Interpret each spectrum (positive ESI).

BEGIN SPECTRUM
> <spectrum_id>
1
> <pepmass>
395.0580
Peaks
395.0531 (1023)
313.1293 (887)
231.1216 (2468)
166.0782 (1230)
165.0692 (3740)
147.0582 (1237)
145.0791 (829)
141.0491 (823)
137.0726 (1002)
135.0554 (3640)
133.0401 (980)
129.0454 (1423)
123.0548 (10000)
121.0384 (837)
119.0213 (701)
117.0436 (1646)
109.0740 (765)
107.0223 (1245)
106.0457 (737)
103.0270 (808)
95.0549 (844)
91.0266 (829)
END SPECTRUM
Tentative formulas, best first: C13H19N2O8S2+ (89% of fragment height). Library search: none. Observed at 301 s.

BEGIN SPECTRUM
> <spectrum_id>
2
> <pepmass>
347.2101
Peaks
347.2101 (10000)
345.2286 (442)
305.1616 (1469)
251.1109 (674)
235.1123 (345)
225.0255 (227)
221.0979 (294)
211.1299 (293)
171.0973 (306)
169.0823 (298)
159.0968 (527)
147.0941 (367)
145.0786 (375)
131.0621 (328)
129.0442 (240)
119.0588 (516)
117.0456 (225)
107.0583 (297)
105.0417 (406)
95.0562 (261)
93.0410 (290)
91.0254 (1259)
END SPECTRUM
Precursor loses C3H6 to 305.1616. No formula scored well. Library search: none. Observed at 311 s.

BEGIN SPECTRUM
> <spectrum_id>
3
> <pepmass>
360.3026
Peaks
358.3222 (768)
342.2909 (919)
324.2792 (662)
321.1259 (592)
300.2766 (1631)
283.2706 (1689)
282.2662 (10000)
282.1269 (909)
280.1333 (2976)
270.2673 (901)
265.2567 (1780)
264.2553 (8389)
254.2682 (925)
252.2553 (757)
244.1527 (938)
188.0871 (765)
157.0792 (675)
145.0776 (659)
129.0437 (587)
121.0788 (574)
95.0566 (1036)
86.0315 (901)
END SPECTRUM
Tentative formulas, best first: C22H38N3O+ (40% of fragment height). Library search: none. Observed at 312 s.

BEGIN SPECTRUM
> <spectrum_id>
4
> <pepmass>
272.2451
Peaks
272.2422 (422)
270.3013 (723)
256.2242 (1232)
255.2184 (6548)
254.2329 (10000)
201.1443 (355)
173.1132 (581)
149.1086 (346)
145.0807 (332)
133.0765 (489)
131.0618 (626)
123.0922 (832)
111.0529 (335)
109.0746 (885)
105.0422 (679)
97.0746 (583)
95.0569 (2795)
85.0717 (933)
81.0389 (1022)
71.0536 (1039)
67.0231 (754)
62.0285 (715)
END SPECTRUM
Precursor loses NH3 to 255.2184, H2O to 254.2329. No formula scored well. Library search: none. Observed at 315 s.

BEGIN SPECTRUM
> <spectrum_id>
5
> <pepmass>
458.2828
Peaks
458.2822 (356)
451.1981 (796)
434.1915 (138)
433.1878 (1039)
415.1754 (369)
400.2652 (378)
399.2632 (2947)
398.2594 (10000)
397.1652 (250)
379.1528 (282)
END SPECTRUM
Precursor loses C2H4O2 to 398.2594. Tentative formulas, best first: C29H36N3O2+ (58% of fragment height). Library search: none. Observed at 317 s.

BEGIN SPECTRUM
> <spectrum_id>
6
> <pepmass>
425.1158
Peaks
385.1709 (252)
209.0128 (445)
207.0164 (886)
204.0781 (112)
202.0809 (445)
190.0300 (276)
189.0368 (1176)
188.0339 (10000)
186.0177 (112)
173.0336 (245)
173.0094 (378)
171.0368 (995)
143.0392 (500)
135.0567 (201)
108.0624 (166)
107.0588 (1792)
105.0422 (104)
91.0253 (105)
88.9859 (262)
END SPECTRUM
Tentative formulas, best first: C20H22N2NaO5S+ (94% of fragment height). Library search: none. Observed at 322 s.

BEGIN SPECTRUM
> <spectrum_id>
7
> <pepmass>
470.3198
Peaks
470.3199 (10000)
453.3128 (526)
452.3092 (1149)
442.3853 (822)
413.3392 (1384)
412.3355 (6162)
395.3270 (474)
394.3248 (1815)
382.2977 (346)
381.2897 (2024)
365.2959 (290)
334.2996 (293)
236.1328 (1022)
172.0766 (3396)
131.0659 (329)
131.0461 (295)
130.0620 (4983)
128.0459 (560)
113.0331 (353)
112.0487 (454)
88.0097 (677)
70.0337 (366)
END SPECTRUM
Precursor loses H2O to 452.3092. No formula scored well. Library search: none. Observed at 325 s.

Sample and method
Species: Cyanobacteria
Instrument: maXis
Preparation in this study: Extracts and SPE fractions; UltiMate 3000 UPLC, Kinetex 1.7 um C18 column (50x2.1 mm), maXis Impact HD Q-TOF with ESI, Bruker.
Sample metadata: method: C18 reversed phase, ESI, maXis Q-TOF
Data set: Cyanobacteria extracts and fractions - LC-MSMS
